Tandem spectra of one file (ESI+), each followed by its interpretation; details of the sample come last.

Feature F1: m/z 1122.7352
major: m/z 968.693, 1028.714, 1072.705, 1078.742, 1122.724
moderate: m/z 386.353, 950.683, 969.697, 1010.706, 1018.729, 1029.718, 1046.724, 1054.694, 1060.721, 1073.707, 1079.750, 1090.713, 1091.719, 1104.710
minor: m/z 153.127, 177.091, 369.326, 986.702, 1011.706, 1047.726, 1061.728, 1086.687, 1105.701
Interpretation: Ion formula probably C60H104N3O16+. This ion alone may not settle the call. Estimated probability 0.54. It comes off at 413 s.

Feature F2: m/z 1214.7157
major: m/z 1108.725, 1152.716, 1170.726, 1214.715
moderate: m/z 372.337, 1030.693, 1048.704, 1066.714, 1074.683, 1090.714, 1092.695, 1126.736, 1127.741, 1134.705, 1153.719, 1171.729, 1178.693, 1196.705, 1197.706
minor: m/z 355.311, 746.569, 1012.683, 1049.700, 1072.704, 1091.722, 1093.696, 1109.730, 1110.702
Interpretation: Neutral losses: H2O to 1196.705, 2 H2O to 1178.693, CO2 to 1170.726. Main product ions: 1170.726 C60H104N3O19+, 1152.716 C60H102N3O18+, 1126.736 C59H104N3O17+, 1108.725 C59H102N3O16+. Tentatively Malonylniphimycin, CNC(=N)NCCCC=CCCCC(C)CC(C)C1OC(=O)C(C)C(O)C=CC(C)C(O)CC(O)C(C)C(O)CCC(C)C(O)CC2(O)OC(CC(OC(=O)CC(=O)O)CC(O)CC(O)CC(O)C=CC=CC1C)CC(OC(=O)CC(=O)O)C2O or a related isomer (C61H103N3O21, [M+H]+). Estimated probability 0.52. It comes off at 413 s.
Possible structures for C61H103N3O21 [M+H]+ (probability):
Malonylniphimycin, CNC(=N)NCCCC=CCCCC(C)CC(C)C1OC(=O)C(C)C(O)C=CC(C)C(O)CC(O)C(C)C(O)CCC(C)C(O)CC2(O)OC(CC(OC(=O)CC(=O)O)CC(O)CC(O)CC(O)C=CC=CC1C)CC(OC(=O)CC(=O)O)C2O: 18%
none of these: 82%

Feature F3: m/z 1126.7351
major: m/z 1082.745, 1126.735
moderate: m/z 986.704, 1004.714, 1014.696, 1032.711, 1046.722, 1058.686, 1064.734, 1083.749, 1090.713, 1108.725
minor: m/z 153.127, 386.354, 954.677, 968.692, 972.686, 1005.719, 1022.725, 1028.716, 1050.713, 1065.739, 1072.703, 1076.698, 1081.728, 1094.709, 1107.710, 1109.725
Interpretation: Neutral losses: H2O to 1108.725, 2 H2O to 1090.713, CO2 to 1082.745, 3 H2O to 1072.703. By mass alone: 153.127 C10H17O+. It comes off at 412 s.

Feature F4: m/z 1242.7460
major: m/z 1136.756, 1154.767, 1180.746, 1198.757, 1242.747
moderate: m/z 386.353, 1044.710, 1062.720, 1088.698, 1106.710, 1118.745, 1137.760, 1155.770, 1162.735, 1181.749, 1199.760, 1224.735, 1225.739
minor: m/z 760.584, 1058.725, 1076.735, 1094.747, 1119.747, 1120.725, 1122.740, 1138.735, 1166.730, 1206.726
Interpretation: Neutral losses: H2O to 1224.735, CO2 to 1198.757. It comes off at 409 s.

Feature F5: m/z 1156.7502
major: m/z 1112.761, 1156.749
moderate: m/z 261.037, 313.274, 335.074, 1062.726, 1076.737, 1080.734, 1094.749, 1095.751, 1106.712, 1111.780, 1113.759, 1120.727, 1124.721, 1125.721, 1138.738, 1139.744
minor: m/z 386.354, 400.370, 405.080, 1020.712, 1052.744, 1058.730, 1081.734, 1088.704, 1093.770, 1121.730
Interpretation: Neutral losses: H2O to 1138.738, CH4O to 1124.721, 2 H2O to 1120.727, CO2 to 1112.761. C60H106N3O18+; most likely C60H105N3O18 as [M+H]+. No structure assigned. Estimated probability 0.70. It comes off at 410 s.

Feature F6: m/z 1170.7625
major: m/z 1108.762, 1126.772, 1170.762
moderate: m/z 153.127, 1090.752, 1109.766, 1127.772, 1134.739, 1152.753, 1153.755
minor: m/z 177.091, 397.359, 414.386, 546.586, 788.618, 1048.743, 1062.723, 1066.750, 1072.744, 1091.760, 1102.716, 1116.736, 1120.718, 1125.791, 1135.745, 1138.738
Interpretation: Neutral losses: H2O to 1152.753, 2 H2O to 1134.739, CO2 to 1126.772. By mass alone: 153.127 C10H17O+. It comes off at 415 s.

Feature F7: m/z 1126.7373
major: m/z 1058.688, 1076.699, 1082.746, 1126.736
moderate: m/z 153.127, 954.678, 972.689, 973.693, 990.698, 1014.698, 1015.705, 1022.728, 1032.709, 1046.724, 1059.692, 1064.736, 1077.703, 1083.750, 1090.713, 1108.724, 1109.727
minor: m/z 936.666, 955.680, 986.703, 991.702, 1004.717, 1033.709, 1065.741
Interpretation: Neutral losses: H2O to 1108.724, CO2 to 1082.746. By mass alone: 153.127 C10H17O+. It comes off at 417 s.

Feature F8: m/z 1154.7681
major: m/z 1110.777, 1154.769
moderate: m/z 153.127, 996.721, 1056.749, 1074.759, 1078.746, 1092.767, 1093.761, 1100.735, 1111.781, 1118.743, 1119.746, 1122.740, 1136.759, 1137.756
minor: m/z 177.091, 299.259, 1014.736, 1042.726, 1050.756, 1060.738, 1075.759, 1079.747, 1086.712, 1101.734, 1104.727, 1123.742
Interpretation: Neutral losses: H2O to 1136.759, CH4O to 1122.740, CO2 to 1110.777, 3 H2O to 1100.735. By mass alone: 153.127 C10H17O+. It comes off at 416 s.

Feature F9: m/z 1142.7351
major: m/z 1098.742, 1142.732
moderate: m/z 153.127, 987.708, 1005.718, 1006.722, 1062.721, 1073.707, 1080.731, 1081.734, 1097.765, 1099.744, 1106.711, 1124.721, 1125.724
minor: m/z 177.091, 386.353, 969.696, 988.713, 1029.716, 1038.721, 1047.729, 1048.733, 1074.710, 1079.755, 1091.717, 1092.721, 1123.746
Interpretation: Fragments: 1124.721 C59H102N3O17+, 1098.742 C58H104N3O16+, 1080.731 C58H102N3O15+. Tentatively Niphimycin, CNC(=N)NCCCC=CCCCC(C)CC(C)C1OC(=O)C(C)C(O)C=CC(C)C(O)CC(O)C(C)C(O)CCC(C)C(O)CC2(O)OC(CC(OC(=O)CC(=O)O)CC(O)CC(O)C(C)C(O)C=CC=CC1C)CC(O)C2O or a related isomer (C59H103N3O18, [M+H]+). Estimated probability 0.52. It comes off at 418 s.
Possible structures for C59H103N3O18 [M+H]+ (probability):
Niphimycin, CNC(=N)NCCCC=CCCCC(C)CC(C)C1OC(=O)C(C)C(O)C=CC(C)C(O)CC(O)C(C)C(O)CCC(C)C(O)CC2(O)OC(CC(OC(=O)CC(=O)O)CC(O)CC(O)C(C)C(O)C=CC=CC1C)CC(O)C2O: 24%
Scopafungin, CC(CCCC=CCCCN(C)C(=N)N)CC(C)C1OC(=O)C(C)C(O)C=CC(C)C(O)C(C)C(O)C(C)C(O)CCCC(O)CC2(O)OC(CC(OC(=O)CC(=O)O)CC(O)CC(O)C(C)C(O)C=CC=CC1C)CC(O)C2O: 21%
niphimycin C, CN=C(N)NCCCC=CCCCC(C)CC(C)C1OC(=O)C(C)C(O)C=CC(C)C(O)CC(O)C(C)C(O)CCC(C)C(O)CC2(O)OC(CC(O)CC(OC(=O)CC(=O)O)CC(O)C(C)C(O)C=CC=CC1C)CC(O)C2O: 11%
none of these: 44%

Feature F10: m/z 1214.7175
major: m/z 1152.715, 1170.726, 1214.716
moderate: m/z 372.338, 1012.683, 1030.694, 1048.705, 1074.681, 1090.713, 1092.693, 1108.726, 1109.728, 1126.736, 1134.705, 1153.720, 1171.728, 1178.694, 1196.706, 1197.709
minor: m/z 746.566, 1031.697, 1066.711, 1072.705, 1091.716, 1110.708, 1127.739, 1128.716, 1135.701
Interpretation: Neutral losses: H2O to 1196.706, 2 H2O to 1178.694, CO2 to 1170.726. Fragments: 1170.726 C60H104N3O19+, 1152.715 C60H102N3O18+, 1126.736 C59H104N3O17+, 1108.726 C59H102N3O16+. Tentatively Malonylniphimycin, CNC(=N)NCCCC=CCCCC(C)CC(C)C1OC(=O)C(C)C(O)C=CC(C)C(O)CC(O)C(C)C(O)CCC(C)C(O)CC2(O)OC(CC(OC(=O)CC(=O)O)CC(O)CC(O)CC(O)C=CC=CC1C)CC(OC(=O)CC(=O)O)C2O or a related isomer (C61H103N3O21, [M+H]+). Estimated probability 0.52. It comes off at 419 s.
Possible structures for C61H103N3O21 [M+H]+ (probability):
Malonylniphimycin, CNC(=N)NCCCC=CCCCC(C)CC(C)C1OC(=O)C(C)C(O)C=CC(C)C(O)CC(O)C(C)C(O)CCC(C)C(O)CC2(O)OC(CC(OC(=O)CC(=O)O)CC(O)CC(O)CC(O)C=CC=CC1C)CC(OC(=O)CC(=O)O)C2O: 18%
none of these: 82%

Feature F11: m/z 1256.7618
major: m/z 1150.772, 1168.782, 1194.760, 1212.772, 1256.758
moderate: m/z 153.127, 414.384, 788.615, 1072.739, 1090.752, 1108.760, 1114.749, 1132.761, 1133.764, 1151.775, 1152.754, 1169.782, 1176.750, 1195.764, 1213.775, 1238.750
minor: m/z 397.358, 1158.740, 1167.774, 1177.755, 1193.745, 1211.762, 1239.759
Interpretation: Neutral losses: H2O to 1238.750, CO2 to 1212.772. By mass alone: 153.127 C10H17O+. It comes off at 413 s.

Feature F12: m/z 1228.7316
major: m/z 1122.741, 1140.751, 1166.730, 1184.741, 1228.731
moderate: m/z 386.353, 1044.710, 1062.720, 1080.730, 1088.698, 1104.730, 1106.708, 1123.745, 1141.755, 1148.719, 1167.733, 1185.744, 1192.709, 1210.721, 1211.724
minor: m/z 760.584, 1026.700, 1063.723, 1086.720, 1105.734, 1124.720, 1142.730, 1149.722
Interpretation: Neutral losses: H2O to 1210.721, 2 H2O to 1192.709, CO2 to 1184.741. Tentatively Niphimycin E, CNC(=N)NCCCC=CCCCC(C)CC(C)C1OC(=O)C(C)C(O)C=CC(C)C(O)CC(O)C(C)C(O)CCC(C)C(OC(=O)CC(=O)O)CC2(O)OC(CC(OC(=O)CC(=O)O)CC(O)CC(O)C(C)C(O)C=CC=CC1C)CC(O)C2O or a related isomer (C62H105N3O21, [M+H]+). Estimated probability 0.51. It comes off at 413 s.
Possible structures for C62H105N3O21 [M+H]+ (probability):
19-O-malonylniphimycin, CNC(=N)NCCCC=CCCCC(C)CC(C)C1OC(=O)C(C)C(O)C=CC(C)C(O)CC(O)C(C)C(O)CCC(C)C(O)CC2(O)OC(CC(OC(=O)CC(=O)O)CC(O)CC(O)C(C)C(O)C=CC=CC1C)CC(OC(=O)CC(=O)O)C2O: 16%
Niphimycin D, CN=C(N)NCCCC=CCCCC(C)CC(C)C1OC(=O)C(C)C(O)C=CC(C)C(O)CC(O)C(C)C(O)CCC(C)C(O)CC2(O)OC(CC(O)CC(OC(=O)CC(=O)O)CC(O)C(C)C(O)C=CC=CC1C)CC(OC(=O)CC(=O)O)C2O: 9%
Niphimycin E, CNC(=N)NCCCC=CCCCC(C)CC(C)C1OC(=O)C(C)C(O)C=CC(C)C(O)CC(O)C(C)C(O)CCC(C)C(OC(=O)CC(=O)O)CC2(O)OC(CC(OC(=O)CC(=O)O)CC(O)CC(O)C(C)C(O)C=CC=CC1C)CC(O)C2O: 4%
CNC(=N)NCCCC=CCCCC(C)CC(C)C1OC(=O)C(C)C(O)C=CC(C)C(O)CC(O)C(C)C(O)CCC(C)C(O)CC2(O)OC(CC(OC(=O)CC(=O)O)CC(O)CC(O)C(C)C(O)C=CC=CC1C)CC(O)C2OC(=O)CC(=O)O: 3%
none of these: 68%

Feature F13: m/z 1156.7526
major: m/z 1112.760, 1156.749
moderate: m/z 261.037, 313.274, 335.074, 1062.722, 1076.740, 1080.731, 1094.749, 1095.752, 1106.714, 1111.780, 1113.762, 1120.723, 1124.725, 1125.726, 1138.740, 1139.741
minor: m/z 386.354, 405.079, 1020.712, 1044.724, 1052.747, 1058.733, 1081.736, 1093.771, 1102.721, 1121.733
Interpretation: Neutral losses: H2O to 1138.740, CH4O to 1124.725, CO2 to 1112.760. Assigned ions: 1138.740 C60H104N3O17+, 1124.725 C59H102N3O17+, 1112.760 C59H106N3O16+, 1094.749 C59H104N3O15+, 1080.731 C58H102N3O15+, 313.274 C19H37O3+. C60H106N3O18+; most likely C60H105N3O18 as [M+H]+. No structure assigned. Estimated probability 0.70. It comes off at 410 s.

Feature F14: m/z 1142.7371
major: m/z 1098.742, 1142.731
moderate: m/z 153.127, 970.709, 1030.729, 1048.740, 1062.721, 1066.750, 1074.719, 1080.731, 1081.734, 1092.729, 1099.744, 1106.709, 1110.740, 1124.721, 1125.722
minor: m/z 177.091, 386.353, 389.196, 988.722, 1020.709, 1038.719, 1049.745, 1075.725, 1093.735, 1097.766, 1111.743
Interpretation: Tentatively Niphimycin, CNC(=N)NCCCC=CCCCC(C)CC(C)C1OC(=O)C(C)C(O)C=CC(C)C(O)CC(O)C(C)C(O)CCC(C)C(O)CC2(O)OC(CC(OC(=O)CC(=O)O)CC(O)CC(O)C(C)C(O)C=CC=CC1C)CC(O)C2O or a related isomer (C59H103N3O18, [M+H]+). Estimated probability 0.51. It comes off at 412 s.
Possible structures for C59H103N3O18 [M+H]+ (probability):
Niphimycin, CNC(=N)NCCCC=CCCCC(C)CC(C)C1OC(=O)C(C)C(O)C=CC(C)C(O)CC(O)C(C)C(O)CCC(C)C(O)CC2(O)OC(CC(OC(=O)CC(=O)O)CC(O)CC(O)C(C)C(O)C=CC=CC1C)CC(O)C2O: 23%
Scopafungin, CC(CCCC=CCCCN(C)C(=N)N)CC(C)C1OC(=O)C(C)C(O)C=CC(C)C(O)C(C)C(O)C(C)C(O)CCCC(O)CC2(O)OC(CC(OC(=O)CC(=O)O)CC(O)CC(O)C(C)C(O)C=CC=CC1C)CC(O)C2O: 21%
niphimycin C, CN=C(N)NCCCC=CCCCC(C)CC(C)C1OC(=O)C(C)C(O)C=CC(C)C(O)CC(O)C(C)C(O)CCC(C)C(O)CC2(O)OC(CC(O)CC(OC(=O)CC(=O)O)CC(O)C(C)C(O)C=CC=CC1C)CC(O)C2O: 11%
none of these: 45%

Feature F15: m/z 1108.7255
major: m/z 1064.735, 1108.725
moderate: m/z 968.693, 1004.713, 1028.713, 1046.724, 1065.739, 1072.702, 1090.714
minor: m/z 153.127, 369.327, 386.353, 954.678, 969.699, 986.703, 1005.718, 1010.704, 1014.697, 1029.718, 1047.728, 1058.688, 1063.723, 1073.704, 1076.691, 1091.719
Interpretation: Neutral losses: H2O to 1090.714, 2 H2O to 1072.702, CO2 to 1064.735. It comes off at 414 s.

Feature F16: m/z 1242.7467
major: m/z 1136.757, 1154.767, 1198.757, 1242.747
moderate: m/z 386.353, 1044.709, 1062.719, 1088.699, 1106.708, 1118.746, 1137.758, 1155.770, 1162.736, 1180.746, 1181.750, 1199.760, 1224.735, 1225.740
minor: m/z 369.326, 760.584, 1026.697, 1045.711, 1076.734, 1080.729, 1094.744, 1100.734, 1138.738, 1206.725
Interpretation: Neutral losses: H2O to 1224.735, CO2 to 1198.757. It comes off at 415 s.

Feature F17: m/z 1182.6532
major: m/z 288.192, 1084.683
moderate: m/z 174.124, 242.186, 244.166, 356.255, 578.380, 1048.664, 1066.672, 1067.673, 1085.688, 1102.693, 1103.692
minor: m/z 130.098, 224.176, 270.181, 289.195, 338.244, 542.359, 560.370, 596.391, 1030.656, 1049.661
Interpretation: By mass alone: 174.124 C7H16N3O2+, 130.098 C5H12N3O+. It comes off at 410 s.

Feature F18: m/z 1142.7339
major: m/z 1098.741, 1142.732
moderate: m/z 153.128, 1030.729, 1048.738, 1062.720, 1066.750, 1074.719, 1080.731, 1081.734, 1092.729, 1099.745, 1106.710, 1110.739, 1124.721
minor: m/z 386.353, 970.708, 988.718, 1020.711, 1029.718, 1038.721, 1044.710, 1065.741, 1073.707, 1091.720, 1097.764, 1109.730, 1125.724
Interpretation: Neutral losses: H2O to 1124.721, CO2 to 1098.741. Fragment formulas: 1124.721 C59H102N3O17+, 1106.710 C59H100N3O16+, 1098.741 C58H104N3O16+, 1080.731 C58H102N3O15+, 1062.720 C58H100N3O14+, 153.128 C10H17O+. Tentatively Niphimycin, CNC(=N)NCCCC=CCCCC(C)CC(C)C1OC(=O)C(C)C(O)C=CC(C)C(O)CC(O)C(C)C(O)CCC(C)C(O)CC2(O)OC(CC(OC(=O)CC(=O)O)CC(O)CC(O)C(C)C(O)C=CC=CC1C)CC(O)C2O or a related isomer (C59H103N3O18, [M+H]+). Likely class: Macrolides and analogues. Estimated probability 0.52. It comes off at 410 s.
Possible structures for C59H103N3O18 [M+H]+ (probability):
Niphimycin, CNC(=N)NCCCC=CCCCC(C)CC(C)C1OC(=O)C(C)C(O)C=CC(C)C(O)CC(O)C(C)C(O)CCC(C)C(O)CC2(O)OC(CC(OC(=O)CC(=O)O)CC(O)CC(O)C(C)C(O)C=CC=CC1C)CC(O)C2O: 24%
Scopafungin, CC(CCCC=CCCCN(C)C(=N)N)CC(C)C1OC(=O)C(C)C(O)C=CC(C)C(O)C(C)C(O)C(C)C(O)CCCC(O)CC2(O)OC(CC(OC(=O)CC(=O)O)CC(O)CC(O)C(C)C(O)C=CC=CC1C)CC(O)C2O: 21%
niphimycin C, CN=C(N)NCCCC=CCCCC(C)CC(C)C1OC(=O)C(C)C(O)C=CC(C)C(O)CC(O)C(C)C(O)CCC(C)C(O)CC2(O)OC(CC(O)CC(OC(=O)CC(=O)O)CC(O)C(C)C(O)C=CC=CC1C)CC(O)C2O: 11%
none of these: 44%

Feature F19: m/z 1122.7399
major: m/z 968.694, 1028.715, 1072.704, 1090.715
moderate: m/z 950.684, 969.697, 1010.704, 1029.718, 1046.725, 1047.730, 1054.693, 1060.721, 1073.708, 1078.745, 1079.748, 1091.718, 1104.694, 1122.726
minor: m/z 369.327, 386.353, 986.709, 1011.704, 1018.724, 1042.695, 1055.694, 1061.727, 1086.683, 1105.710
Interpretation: Neutral losses: CH4O to 1090.715. Ion formula probably C60H104N3O16+. This ion alone may not settle the call. Estimated probability 0.64. It comes off at 410 s.

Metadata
Organism: Streptomyces sp.
MS platform: Q Exactive
Material: culture extract
Extract: methanol
Method: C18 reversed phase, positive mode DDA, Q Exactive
Time: 14 days
Medium: ISP-2 agar
Project: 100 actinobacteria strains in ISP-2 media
